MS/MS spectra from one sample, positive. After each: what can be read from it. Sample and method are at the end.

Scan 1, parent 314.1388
(286.1075, 13) C16H16NO4+ loss of C2H4; (269.1001, 17); (268.0969, 100) C16H14NO3+ loss of C2H6O; (212.1070, 9) C14H14NO+ loss of C4H6O3
Identity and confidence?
Likely Coumarin 314, CCOC(=O)c1cc2cc3c4c(c2oc1=O)CCCN4CCC3 (C18H19NO4, [M+H]+). Likely class: Coumarins and derivatives. Confidence 0.89. Observed at 6.1 min.
Structure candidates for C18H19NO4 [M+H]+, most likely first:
  Coumarin 314, CCOC(=O)c1cc2cc3c4c(c2oc1=O)CCCN4CCC3: 0.89
  not listed: 0.11

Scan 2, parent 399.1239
(399.1222, 15) C25H19O5+ precursor; (379.3129, 6); (214.0573, 13); (213.0550, 100) C13H9O3+ loss of C12H10O2; (157.0655, 10) C11H9O+
Annotation?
Likely formula C25H18O5 ([M+H]+, ion C25H19O5+). Likely class: Benzene and substituted derivatives. Confidence 0.74. Observed at 6.4 min.
Structure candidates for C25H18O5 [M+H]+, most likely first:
  bis[4-(4-hydroxyphenoxy)phenyl]methanone, O=C(c1ccc(Oc2ccc(O)cc2)cc1)c1ccc(Oc2ccc(O)cc2)cc1: 0.17
  bis[4-hydroxy-2-(4-hydroxyphenyl)phenyl]methanone, O=C(c1ccc(O)cc1-c1ccc(O)cc1)c1ccc(O)cc1-c1ccc(O)cc1: 0.08
  bis[4-(3-hydroxyphenoxy)phenyl]methanone, O=C(c1ccc(Oc2cccc(O)c2)cc1)c1ccc(Oc2cccc(O)c2)cc1: 0.07
  not listed: 0.68

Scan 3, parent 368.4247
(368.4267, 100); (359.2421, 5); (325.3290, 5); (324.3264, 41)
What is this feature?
Ion formula probably C25H54N+. Observed at 6.2 min.

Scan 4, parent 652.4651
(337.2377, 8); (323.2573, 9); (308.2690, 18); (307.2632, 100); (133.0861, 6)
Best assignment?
Unknown. Observed at 7.4 min.

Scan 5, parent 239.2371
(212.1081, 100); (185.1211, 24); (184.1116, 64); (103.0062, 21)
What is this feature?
Ion formula probably C16H31O+. Some main peaks are unassigned, so the spectrum may be mixed. Observed at 6.1 min.

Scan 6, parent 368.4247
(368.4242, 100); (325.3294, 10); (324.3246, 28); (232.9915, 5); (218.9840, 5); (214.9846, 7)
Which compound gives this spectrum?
Ion formula probably C25H54N+. Observed at 6.8 min.

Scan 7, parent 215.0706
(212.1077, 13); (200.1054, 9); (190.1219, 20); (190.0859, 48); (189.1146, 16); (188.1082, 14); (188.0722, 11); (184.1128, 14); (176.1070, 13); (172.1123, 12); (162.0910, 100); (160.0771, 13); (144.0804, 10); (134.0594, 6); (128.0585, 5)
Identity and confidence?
Reads as calcium adduct ion (CaC8H14N3Na+). Confidence 0.51. Observed at 6.1 min.

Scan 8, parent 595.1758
(595.1747, 100) C38H27O7+ precursor; (593.3694, 8); (502.1431, 8) C32H22O6+•; (501.1395, 11); (410.1129, 12) C26H18O5+•; (409.1053, 51) C26H17O5+ loss of C12H10O2; (307.2638, 7); (297.2390, 8); (214.0580, 7); (213.0542, 38) C13H9O3+; (133.0872, 5); (121.0296, 9)
What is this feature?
Ion formula probably C38H27O7+. Confidence 0.58. Observed at 7.6 min.

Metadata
Instrument: maXis
Preparation in this study: Standard ethanol extraction; C18 reversed-phase UHPLC, Bruker maXis Impact QTOF, positive polarity LC-MS/MS.
This injection: run type: standard; material: standard mix; method: C18 RP-UHPLC, positive polarity, maXis Impact
Study: GFOP - Food - Plate18 fermentedLQ
